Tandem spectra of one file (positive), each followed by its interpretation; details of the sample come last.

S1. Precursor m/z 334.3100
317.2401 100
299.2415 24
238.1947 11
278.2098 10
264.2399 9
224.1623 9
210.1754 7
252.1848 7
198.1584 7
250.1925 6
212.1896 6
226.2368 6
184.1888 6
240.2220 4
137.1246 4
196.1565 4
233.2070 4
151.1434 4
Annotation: Ion formula probably C22H40NO+. This scan alone may not settle the call. Some main peaks are unassigned, so the spectrum may be mixed. Retention time: 10.5 min.

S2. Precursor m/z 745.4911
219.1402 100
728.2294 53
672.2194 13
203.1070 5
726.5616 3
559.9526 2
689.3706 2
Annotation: Ion formula probably C44H65N4O6+. Another ion of the same compound would help confirm this. Some main peaks are unassigned, so the spectrum may be mixed. Retention time: 11.1 min.

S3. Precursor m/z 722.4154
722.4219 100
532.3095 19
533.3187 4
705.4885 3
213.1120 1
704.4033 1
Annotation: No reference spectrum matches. Ranked ion formulas (unconfirmed): C35H64NO12S+, score 0.52. The first would be C35H63NO12S as [M+H]+. Retention time: 10.6 min.

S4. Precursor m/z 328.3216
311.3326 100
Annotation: Composition C20H42NO2+; not identified further. This scan alone may not settle the call. Some main peaks are unassigned, so the spectrum may be mixed. Retention time: 10.7 min.

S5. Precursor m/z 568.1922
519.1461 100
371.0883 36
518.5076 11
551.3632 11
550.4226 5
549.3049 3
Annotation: Likely siloxane background ion. This scan alone may not settle the call. Retention time: 11.1 min.

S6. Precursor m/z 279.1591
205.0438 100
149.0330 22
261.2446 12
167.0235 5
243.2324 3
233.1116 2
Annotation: Composition C16H23O4+; not identified further. This scan alone may not settle the call. Some main peaks are unassigned, so the spectrum may be mixed. Retention time: 11.0 min.

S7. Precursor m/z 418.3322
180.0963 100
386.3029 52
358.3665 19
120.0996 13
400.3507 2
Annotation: Composition C26H44NO3+; not identified further. This scan alone may not settle the call. Some main peaks are unassigned, so the spectrum may be mixed. Retention time: 11.1 min.

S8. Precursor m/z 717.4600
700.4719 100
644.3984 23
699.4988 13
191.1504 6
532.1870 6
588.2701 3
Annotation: Ion formula probably C42H61N4O6+. This scan alone may not settle the call. Some main peaks are unassigned, so the spectrum may be mixed. Retention time: 10.5 min.

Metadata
Acquired on: LTQ Velos ETD
Preparation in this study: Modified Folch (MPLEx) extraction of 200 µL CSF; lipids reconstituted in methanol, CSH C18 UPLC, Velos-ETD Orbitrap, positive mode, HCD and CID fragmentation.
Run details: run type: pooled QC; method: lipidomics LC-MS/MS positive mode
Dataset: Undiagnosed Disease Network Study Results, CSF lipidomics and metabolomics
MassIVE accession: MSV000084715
